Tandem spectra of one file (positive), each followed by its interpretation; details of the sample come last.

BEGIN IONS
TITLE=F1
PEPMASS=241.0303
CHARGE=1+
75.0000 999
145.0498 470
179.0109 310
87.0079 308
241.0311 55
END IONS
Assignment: Fragments with one fitting formula: 145.0498 C6H9O4+, 87.0079 C3H3O3+. Observed at 0.9 min.

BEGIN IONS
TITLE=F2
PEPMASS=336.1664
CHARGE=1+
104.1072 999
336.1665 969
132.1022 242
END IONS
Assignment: Tentative composition C14H26NO8+. This scan alone may not settle the call. (p = 0.70). Observed at 0.9 min.
Peak formulas, by exact mass: 104.1072 C5H14NO+; 132.1022 C6H14NO2+; 336.1665 precursor
Possible structures for C14H25NO8 [M+H]+ (probability): CC1(C(=O)O)OC2C(OCCCCCN)OC(CO)C(O)C2O1: 0.23; other: 0.77

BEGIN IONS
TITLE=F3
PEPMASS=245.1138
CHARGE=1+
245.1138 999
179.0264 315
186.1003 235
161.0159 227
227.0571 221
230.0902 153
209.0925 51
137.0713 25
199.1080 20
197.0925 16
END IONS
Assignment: The ion is C10H17N2O5+. Observed at 0.8 min.

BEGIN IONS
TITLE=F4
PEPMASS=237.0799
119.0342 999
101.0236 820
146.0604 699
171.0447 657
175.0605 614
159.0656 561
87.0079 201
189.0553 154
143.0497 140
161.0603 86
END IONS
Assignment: Fragments with one fitting formula: 159.0656 C7H11O4+, 119.0342 C4H7O4+, 101.0236 C4H5O3+, 87.0079 C3H3O3+. Observed at 1.0 min.

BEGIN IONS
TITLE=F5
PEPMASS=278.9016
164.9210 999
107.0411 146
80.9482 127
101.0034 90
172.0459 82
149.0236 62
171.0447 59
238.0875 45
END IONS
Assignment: Likely inorganic or metal-containing ion. This scan alone may not settle the call. (p = 0.78). Observed at 0.8 min.

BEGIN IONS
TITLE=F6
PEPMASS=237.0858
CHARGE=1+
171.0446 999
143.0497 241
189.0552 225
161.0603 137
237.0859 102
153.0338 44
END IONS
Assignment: Likely calcium adduct ion: CaC11H19NS+. (p = 0.50). Observed at 0.8 min.

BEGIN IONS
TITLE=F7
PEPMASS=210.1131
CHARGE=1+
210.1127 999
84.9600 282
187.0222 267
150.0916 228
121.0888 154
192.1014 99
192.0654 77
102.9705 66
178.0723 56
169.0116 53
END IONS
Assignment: Tentative composition C11H16NO3+. Observed at 1.0 min.

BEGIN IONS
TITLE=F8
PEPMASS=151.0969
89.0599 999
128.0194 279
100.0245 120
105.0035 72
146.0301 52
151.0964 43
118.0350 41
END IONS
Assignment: [M+H]+ of C6H14O4, probably Triethylene glycol, OCCOCCOCCO. Class: Organooxygen compounds. (p = 0.80). Observed at 1.0 min.
Peak formulas, by exact mass: 89.0599 C4H9O2+ (C2H6O2 lost); 151.0964 precursor
Possible structures for C6H14O4 [M+H]+ (probability): Triethylene glycol, OCCOCCOCCO: 0.80; other: 0.20

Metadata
Source given for the study: environmental samples
MS platform: Q Exactive
Preparation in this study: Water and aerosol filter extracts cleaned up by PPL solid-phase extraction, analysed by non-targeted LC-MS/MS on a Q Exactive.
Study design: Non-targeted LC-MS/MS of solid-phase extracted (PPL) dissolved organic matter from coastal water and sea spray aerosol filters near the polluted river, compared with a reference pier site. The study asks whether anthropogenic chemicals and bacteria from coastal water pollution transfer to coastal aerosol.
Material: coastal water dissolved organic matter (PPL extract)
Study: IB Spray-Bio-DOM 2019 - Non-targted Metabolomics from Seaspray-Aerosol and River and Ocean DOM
